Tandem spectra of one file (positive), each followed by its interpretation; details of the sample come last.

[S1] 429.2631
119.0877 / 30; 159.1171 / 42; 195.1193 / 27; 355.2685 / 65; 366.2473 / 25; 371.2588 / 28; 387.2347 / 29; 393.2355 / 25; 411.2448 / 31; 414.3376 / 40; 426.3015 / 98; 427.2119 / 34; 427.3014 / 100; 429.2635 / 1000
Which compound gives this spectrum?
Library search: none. Formula: undetermined. Eluted at 186 s.

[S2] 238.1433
109.0640 / 54 (C7H9O+); 115.0550 / 28; 119.0843 / 34; 122.0992 / 52; 136.1126 / 106 (C9H14N+); 137.0980 / 51; 148.0730 / 118; 149.0788 / 68; 162.0903 / 30; 178.1219 / 883 (C11H16NO+); 179.1286 / 222; 193.0990 / 33; 229.1764 / 37; 238.1437 / 1000 (precursor)
What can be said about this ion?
Likely formula C13H19NO3 ([M+H]+, ion C13H20NO3+). A better scan would help confirm this. Confidence 0.83. Eluted at 187 s.

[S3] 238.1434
95.0864 / 26; 107.0824 / 28; 109.0678 / 44; 120.0768 / 26; 136.1101 / 78; 137.0949 / 27 (C9H13O+); 155.0351 / 34; 169.9270 / 27; 173.1413 / 34; 176.1133 / 29; 178.1218 / 421 (C11H16NO+); 213.1658 / 27; 216.2329 / 29; 238.1420 / 1000 (precursor)
Annotation?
Best ion formula, uncertain: C13H20NO3+. Confidence 0.80. Eluted at 188 s.

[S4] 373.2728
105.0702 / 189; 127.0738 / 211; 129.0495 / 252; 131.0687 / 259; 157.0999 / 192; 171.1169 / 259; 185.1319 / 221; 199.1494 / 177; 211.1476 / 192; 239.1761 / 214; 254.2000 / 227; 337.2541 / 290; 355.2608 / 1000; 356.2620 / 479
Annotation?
Ion formula C24H37O3+; adduct and structure open. Some main peaks are unassigned, so the spectrum may be mixed. Eluted at 190 s.

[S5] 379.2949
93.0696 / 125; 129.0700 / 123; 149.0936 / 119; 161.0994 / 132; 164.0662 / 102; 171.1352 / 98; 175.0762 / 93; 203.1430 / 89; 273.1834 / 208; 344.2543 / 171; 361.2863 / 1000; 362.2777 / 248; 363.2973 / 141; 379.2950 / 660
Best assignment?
Best ion formula, uncertain: C22H39N2O3+. Eluted at 198 s.

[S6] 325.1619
81.0701 / 93 (C6H9+); 83.0116 / 15 (C4H3O2+); 95.0849 / 18 (C7H11+); 123.1167 / 235 (C9H15+); 124.1180 / 29; 183.1369 / 28 (C11H19O2+); 205.1178 / 20; 243.1619 / 25; 244.1641 / 13; 263.1611 / 52 (C14H24NaO3+); 265.1421 / 146 (C15H21O4+); 266.1490 / 20; 323.1808 / 237; 325.1621 / 1000 (precursor)
Annotation?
Likely formula C15H26O6 ([M+Na]+, ion C15H26NaO6+). Confidence 0.97. Eluted at 198 s.
Candidates for C15H26O6 [M+Na]+, with the chance of each: 0.08 2,2-bis(acetyloxymethyl)heptyl acetate, CCCCCC(COC(C)=O)(COC(C)=O)COC(C)=O; 0.08 (3,6-diacetyloxy-2,4-dimethylheptyl) acetate, CC(=O)OCC(C)C(OC(C)=O)C(C)CC(C)OC(C)=O; 0.84 something else

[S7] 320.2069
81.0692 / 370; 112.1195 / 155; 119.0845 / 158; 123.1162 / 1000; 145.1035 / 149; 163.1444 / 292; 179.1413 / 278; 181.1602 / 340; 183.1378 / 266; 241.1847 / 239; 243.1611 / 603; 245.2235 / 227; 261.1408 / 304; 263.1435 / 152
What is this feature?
Ion formula C15H30NO6+; adduct and structure open. A better scan would help confirm this. Eluted at 198 s.

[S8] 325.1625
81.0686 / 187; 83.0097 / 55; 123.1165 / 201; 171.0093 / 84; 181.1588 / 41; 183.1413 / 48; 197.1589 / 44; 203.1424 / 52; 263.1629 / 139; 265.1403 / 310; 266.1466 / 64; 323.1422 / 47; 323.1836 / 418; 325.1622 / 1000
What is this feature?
Best ion formula, uncertain: C15H26NaO6+. A better scan would help confirm this. Eluted at 199 s.

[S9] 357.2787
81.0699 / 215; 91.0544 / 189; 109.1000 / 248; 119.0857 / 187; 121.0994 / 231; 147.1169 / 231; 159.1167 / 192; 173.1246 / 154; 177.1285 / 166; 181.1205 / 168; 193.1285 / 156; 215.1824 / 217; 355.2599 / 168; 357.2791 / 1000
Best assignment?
Best ion formula, uncertain: C24H37O2+. Eluted at 199 s.

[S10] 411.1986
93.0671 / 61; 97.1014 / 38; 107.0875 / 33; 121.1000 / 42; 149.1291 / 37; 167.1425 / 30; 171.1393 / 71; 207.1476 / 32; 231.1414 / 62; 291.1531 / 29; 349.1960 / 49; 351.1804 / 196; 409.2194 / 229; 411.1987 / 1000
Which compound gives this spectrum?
Best ion formula, uncertain: C19H32NaO8+. Eluted at 200 s.

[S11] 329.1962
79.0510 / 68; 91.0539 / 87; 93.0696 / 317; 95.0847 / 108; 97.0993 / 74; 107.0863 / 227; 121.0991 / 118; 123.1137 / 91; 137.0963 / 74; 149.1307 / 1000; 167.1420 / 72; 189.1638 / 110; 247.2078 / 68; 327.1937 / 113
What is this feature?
Ion formula C17H29O6+; adduct and structure open. A better scan would help confirm this. Some main peaks are unassigned, so the spectrum may be mixed. Eluted at 200 s.

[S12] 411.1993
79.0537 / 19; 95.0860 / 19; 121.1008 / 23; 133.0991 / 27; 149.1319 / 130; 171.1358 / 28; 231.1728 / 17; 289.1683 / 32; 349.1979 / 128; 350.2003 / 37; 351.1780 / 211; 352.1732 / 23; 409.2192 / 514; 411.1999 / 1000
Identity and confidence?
Likely formula C19H32O8 ([M+Na]+, ion C19H32NaO8+). Eluted at 201 s.

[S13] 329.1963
79.0524 / 139; 81.0685 / 182; 93.0704 / 276 (C7H9+); 95.0865 / 237; 98.9836 / 156; 105.0688 / 227 (C8H9+); 107.0847 / 368 (C8H11+); 111.0796 / 92 (C7H11O+); 119.0822 / 123; 121.0999 / 187 (C9H13+); 149.1320 / 1000 (C11H17+); 150.1357 / 182; 156.0643 / 103; 189.1653 / 100
Best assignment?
Likely formula C17H28O6 ([M+H]+, ion C17H29O6+). Class: Carboxylic acids and derivatives. A better scan would help confirm this. Confidence 0.84. Eluted at 201 s.

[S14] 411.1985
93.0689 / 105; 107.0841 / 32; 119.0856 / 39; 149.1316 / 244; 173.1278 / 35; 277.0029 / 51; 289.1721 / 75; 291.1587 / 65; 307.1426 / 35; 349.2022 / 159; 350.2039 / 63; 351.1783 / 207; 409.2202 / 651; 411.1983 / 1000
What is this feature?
Likely formula C19H32O8 ([M+Na]+, ion C19H32NaO8+). Eluted at 202 s.

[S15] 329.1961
79.0538 / 128 (C6H7+); 81.0694 / 59 (C6H9+); 83.0854 / 26; 91.0546 / 34; 93.0694 / 154 (C7H9+); 98.9836 / 29; 107.0854 / 280 (C8H11+); 108.0888 / 24; 111.0784 / 23; 121.1013 / 74 (C9H13+); 149.1322 / 1000 (C11H17+); 150.1356 / 122; 167.1431 / 31; 189.1636 / 81 (C14H21+)
What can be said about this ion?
Likely formula C17H28O6 ([M+H]+, ion C17H29O6+). Class: Carboxylic acids and derivatives. Confidence 0.89. Eluted at 203 s.

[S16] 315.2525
81.0683 / 325; 91.0513 / 116; 95.0865 / 197; 107.0852 / 151 (C8H11+); 109.1010 / 316 (C8H13+); 121.0994 / 166; 133.0983 / 101; 135.1164 / 119 (C10H15+); 259.2163 / 125; 261.2227 / 303; 279.2303 / 1000 (C18H31O2+); 280.2357 / 144; 297.2409 / 143 (C18H33O3+); 313.1843 / 121
Annotation?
Best ion formula, uncertain: C18H35O4+. The call may need more than this one scan. Confidence 0.66. Eluted at 203 s.

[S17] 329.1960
79.0543 / 138 (C6H7+); 81.0699 / 106 (C6H9+); 91.0548 / 70 (C7H7+); 93.0697 / 199 (C7H9+); 95.0853 / 41 (C7H11+); 98.9839 / 47; 105.0690 / 52 (C8H9+); 107.0847 / 324 (C8H11+); 121.1003 / 86 (C9H13+); 133.1034 / 28; 149.1319 / 1000 (C11H17+); 150.1354 / 125; 167.1443 / 43; 174.9912 / 29
What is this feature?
Likely formula C17H28O6 ([M+H]+, ion C17H29O6+). Class: Carboxylic acids and derivatives. Confidence 0.88. Eluted at 204 s.

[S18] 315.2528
79.0538 / 99 (C6H7+); 81.0685 / 184; 91.0529 / 103; 93.0693 / 164 (C7H9+); 95.0845 / 282 (C7H11+); 107.0837 / 154; 109.1008 / 204 (C8H13+); 121.1020 / 143; 123.1164 / 119 (C9H15+); 135.1191 / 90; 261.2201 / 249 (C18H29O+); 279.2316 / 1000 (C18H31O2+); 280.2348 / 182; 297.2407 / 140 (C18H33O3+)
Which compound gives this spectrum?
Best ion formula, uncertain: C18H35O4+. The call may need more than this one scan. Confidence 0.60. Eluted at 204 s.

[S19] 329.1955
79.0540 / 196 (C6H7+); 81.0709 / 92; 91.0530 / 40 (C7H7+); 93.0694 / 288 (C7H9+); 98.9826 / 53; 107.0852 / 327 (C8H11+); 108.0903 / 38; 109.0983 / 42; 111.0796 / 44 (C7H11O+); 121.1014 / 132 (C9H13+); 149.1318 / 1000 (C11H17+); 150.1351 / 185; 167.1424 / 46 (C11H19O+); 209.1510 / 37
What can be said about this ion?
Likely formula C17H28O6 ([M+H]+, ion C17H29O6+). Class: Carboxylic acids and derivatives. Confidence 0.88. Eluted at 205 s.

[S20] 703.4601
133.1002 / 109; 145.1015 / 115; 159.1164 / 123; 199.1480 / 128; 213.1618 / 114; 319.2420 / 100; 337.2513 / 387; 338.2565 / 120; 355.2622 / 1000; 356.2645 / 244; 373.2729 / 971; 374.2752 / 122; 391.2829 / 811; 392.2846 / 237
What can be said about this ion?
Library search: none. Formula: undetermined. By mass alone: 159.1164 C12H15+, 133.1002 C10H13+. Eluted at 206 s.

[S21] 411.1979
79.0534 / 58 (C6H7+); 85.0642 / 39 (C5H9O+); 93.0687 / 44 (C7H9+); 107.0849 / 52 (C8H11+); 121.0987 / 45; 149.1324 / 86 (C11H17+); 150.1349 / 39; 175.1458 / 62; 349.1977 / 41 (C18H30NaO5+); 351.1784 / 234 (C19H27O6+); 352.1776 / 38; 373.2730 / 44; 409.2171 / 141; 411.1981 / 1000 (precursor)
What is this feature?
Best ion formula, uncertain: C19H32NaO8+. Confidence 0.80. Eluted at 206 s.

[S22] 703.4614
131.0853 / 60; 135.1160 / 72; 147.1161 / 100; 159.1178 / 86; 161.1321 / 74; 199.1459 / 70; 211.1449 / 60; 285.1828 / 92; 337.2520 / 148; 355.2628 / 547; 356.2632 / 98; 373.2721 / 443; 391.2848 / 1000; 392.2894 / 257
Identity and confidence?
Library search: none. Formula: undetermined. By mass alone: 161.1321 C12H17+, 147.1161 C11H15+, 135.1160 C10H15+, 131.0853 C10H11+. Eluted at 207 s.

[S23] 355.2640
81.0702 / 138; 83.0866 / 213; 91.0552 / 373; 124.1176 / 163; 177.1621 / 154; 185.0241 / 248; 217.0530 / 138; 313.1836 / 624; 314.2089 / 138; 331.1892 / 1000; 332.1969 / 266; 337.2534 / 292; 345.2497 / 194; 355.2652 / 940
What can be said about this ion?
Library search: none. Formula: undetermined. Mass differences fit H2O to 337.2534. By mass alone: 81.0702 C6H9+. Eluted at 208 s.

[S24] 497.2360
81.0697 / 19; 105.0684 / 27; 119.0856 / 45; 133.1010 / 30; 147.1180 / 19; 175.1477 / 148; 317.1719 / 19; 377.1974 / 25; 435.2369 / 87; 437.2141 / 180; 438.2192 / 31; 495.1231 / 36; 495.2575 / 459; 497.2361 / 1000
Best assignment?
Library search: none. Formula: undetermined. Mass differences fit C2H4O2 to 437.2141. By mass alone: 133.1010 C10H13+, 119.0856 C9H11+. Eluted at 208 s.

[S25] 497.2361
91.0532 / 19 (C7H7+); 95.0864 / 15; 105.0692 / 16 (C8H9+); 119.0855 / 71 (C9H11+); 133.1002 / 38 (C10H13+); 171.1380 / 85 (C10H19O2+); 175.1486 / 131 (C13H19+); 176.1517 / 26; 377.1952 / 40 (C21H29O6+); 435.2324 / 35 (C22H36NaO7+); 437.2143 / 208 (C21H34NaO8+); 438.2168 / 26; 495.2559 / 162; 497.2357 / 1000 (precursor)
Annotation?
Best ion formula, uncertain: C23H38NaO10+. Confidence 0.68. Eluted at 209 s.

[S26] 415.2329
81.0698 / 70 (C6H9+); 91.0537 / 41 (C7H7+); 95.0850 / 75 (C7H11+); 105.0695 / 40; 107.0850 / 38; 117.0700 / 39; 119.0853 / 243 (C9H11+); 121.1002 / 49 (C9H13+); 130.0641 / 39; 133.1001 / 142 (C10H13+); 147.1177 / 87; 175.1474 / 1000 (C13H19+); 176.1505 / 157; 413.2515 / 74
What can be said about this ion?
Likely formula C21H34O8 ([M+H]+, ion C21H35O8+). Confidence 0.88. Eluted at 209 s.
Candidates for C21H34O8 [M+H]+, with the chance of each: 0.11 CC(=O)OC(C)C=CC1=C(C)CC(OC2OC(CO)C(O)C(O)C2O)CC1(C)C (in silico); 0.89 something else

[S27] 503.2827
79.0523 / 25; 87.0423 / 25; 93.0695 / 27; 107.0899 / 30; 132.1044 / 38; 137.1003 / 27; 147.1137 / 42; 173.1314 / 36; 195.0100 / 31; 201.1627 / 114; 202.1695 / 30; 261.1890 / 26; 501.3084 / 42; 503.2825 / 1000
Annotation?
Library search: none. Formula: undetermined. By mass alone: 173.1314 C13H17+, 93.0695 C7H9+. Eluted at 209 s.

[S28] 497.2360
105.0697 / 29 (C8H9+); 119.0852 / 35 (C9H11+); 133.0999 / 30 (C10H13+); 171.1387 / 73; 175.1475 / 111 (C13H19+); 176.1513 / 35; 259.2032 / 31 (C16H28NaO+); 317.1718 / 22 (C17H26NaO4+); 377.1941 / 44 (C21H29O6+); 435.2365 / 38; 437.2147 / 227; 438.2209 / 41; 495.2572 / 136; 497.2356 / 1000 (precursor)
What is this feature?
Best ion formula, uncertain: C23H38NaO10+. Confidence 0.68. Eluted at 211 s.

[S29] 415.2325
81.0694 / 101 (C6H9+); 83.0866 / 37; 91.0543 / 107 (C7H7+); 95.0851 / 101 (C7H11+); 105.0696 / 95 (C8H9+); 107.0858 / 56 (C8H11+); 119.0851 / 457 (C9H11+); 120.0918 / 38; 130.0631 / 50; 133.1018 / 99 (C10H13+); 147.1151 / 47; 175.1480 / 1000 (C13H19+); 176.1505 / 153; 193.1590 / 37
What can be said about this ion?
Likely formula C21H34O8 ([M+H]+, ion C21H35O8+). Confidence 0.88. Eluted at 211 s.
Candidates for C21H34O8 [M+H]+, with the chance of each: 0.11 CC(=O)OC(C)C=CC1=C(C)CC(OC2OC(CO)C(O)C(O)C2O)CC1(C)C (in silico); 0.89 something else

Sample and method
Species: Homo sapiens
Instrument: maXis
Extract: 90% ethanol-water
Material: feces (swab extract)
Data set: AMG Veg 500 09222016
Tags: fecal, American Gut, plant eaters
